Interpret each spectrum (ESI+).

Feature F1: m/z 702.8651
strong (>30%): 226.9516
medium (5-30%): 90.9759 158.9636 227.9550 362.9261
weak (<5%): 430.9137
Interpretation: Tentative formulas, best first: C14H15BrCl2N2NaO20+ 0.71. The first would be C14H15BrCl2N2O20 as [M+Na]+. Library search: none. Retention time: 12.2 min.

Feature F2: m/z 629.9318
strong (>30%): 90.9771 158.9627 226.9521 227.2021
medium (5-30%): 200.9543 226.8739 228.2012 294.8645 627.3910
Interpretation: Reads as inorganic or metal-containing ion. Retention time: 9.3 min.

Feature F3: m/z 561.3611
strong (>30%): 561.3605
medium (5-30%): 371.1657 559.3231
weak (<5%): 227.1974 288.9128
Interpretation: Tentatively deferoxamine, CC(=O)N(O)CCCCCNC(=O)CCC(=O)N(O)CCCCCNC(=O)CCC(=O)N(O)CCCCCN or a related isomer (C25H48N6O8, [M+H]+). Retention time: 6.6 min.
Possible structures for C25H48N6O8 [M+H]+ (probability): 0.49 deferoxamine, CC(=O)N(O)CCCCCNC(=O)CCC(=O)N(O)CCCCCNC(=O)CCC(=O)N(O)CCCCCN; 0.51 not listed

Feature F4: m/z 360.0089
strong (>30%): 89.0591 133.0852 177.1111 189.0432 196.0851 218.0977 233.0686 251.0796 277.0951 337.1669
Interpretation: By mass alone: 133.0852 C6H13O3+, 89.0591 C4H9O2+. No confident formula. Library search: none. Retention time: 3.6 min.

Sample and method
Source given for the study: Marine Sediment
MS platform: impact
Material: marine reef sediment
Extract: 50% methanol
Method: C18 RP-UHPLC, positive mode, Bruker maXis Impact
Data set: SEED Sediment Samples Dec 2018
Keywords: Marine Sediment, Reef, Soil
Repository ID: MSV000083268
